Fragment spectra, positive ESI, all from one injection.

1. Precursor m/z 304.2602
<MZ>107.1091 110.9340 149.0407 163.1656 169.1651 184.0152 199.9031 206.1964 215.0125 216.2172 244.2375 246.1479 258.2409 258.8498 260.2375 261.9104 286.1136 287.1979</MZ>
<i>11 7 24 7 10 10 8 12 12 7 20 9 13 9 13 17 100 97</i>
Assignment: The ion is C18H35NNaO+. Another ion of the same compound would help confirm this. RT = 1577 s

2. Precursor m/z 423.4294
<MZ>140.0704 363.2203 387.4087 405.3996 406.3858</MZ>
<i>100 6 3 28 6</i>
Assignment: Tentative composition C27H55N2O+. This scan alone may not settle the call. Much of the strong signal is not assigned to this ion. RT = 1596 s

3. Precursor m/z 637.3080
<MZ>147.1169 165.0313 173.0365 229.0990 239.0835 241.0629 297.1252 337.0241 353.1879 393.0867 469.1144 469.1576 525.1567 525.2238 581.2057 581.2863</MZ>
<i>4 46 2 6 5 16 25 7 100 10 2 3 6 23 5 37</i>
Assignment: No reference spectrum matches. Candidate ion formulas, none certain: C33H46N2NaO9+ 0.35; C30H50KN2O10+ 0.09. RT = 1605 s

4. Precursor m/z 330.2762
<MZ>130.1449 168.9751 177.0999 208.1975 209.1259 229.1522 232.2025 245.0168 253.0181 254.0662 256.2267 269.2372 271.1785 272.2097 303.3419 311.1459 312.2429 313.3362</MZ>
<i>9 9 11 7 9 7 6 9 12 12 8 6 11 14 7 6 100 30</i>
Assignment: A weak lead: FA 20:2 amide, C20H37NO, [M+Na]+. Another ion of the same compound would help confirm this. (p = 0.60). RT = 1620 s

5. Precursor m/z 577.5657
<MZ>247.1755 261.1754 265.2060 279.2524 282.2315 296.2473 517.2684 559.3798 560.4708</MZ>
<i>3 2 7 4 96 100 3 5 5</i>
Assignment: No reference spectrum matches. Candidate ion formulas, none certain: C37H73N2O2+ 0.26. RT = 1639 s

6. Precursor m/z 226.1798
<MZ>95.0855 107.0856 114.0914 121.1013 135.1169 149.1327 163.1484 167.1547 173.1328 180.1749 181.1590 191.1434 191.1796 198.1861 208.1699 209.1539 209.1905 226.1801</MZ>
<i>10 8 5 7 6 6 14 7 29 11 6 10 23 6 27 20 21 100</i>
<assignment>"C7H11+ loss of C6H13NO2" "C8H11+ loss of C5H13NO2" "C6H12NO+ loss of C7H12O" "C9H13+ loss of C4H11NO2" "C10H15+ loss of C3H9NO2" "C11H17+ loss of C2H7NO2" "C12H19+ loss of CH5NO2" "" "C13H17+ loss of 2 H2O + NH3" "C12H22N+ loss of CH2O2" "C12H21O+ loss of CH3NO" "C13H19O+ loss of H2O + NH3" "" "C12H24NO+ loss of CO" "C13H22NO+ loss of H2O" "C13H21O2+ loss of NH3" "" "C13H24NO2+ precursor"</assignment>
Assignment: The ion is C13H24NO2+. This scan alone may not settle the call. (p = 0.97). RT = 1688 s

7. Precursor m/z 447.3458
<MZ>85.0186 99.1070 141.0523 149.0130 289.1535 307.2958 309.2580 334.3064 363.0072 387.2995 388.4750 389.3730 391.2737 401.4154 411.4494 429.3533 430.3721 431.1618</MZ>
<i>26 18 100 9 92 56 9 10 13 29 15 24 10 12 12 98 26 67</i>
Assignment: Tentative composition C28H47O4+. Much of the strong signal is not assigned to this ion. RT = 1692 s

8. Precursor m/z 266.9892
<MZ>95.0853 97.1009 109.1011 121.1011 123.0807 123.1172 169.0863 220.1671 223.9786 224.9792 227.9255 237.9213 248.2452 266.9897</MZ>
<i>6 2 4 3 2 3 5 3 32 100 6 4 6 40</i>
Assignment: Likely inorganic or metal-containing ion. (p = 0.80). RT = 1692 s

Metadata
Source: Homo sapiens
Instrument: LTQ Orbitrap Velos
Study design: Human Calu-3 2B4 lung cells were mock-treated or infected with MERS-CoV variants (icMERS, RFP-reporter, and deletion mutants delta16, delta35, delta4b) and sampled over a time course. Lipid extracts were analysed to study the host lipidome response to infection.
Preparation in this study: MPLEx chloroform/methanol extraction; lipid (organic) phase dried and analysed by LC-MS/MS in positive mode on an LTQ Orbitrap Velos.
Treatment: MERS-CoV expressing RFP infection
Time: 24 hours
Method: lipidomics, positive mode
Material: Calu-3 2B4 cells
Project: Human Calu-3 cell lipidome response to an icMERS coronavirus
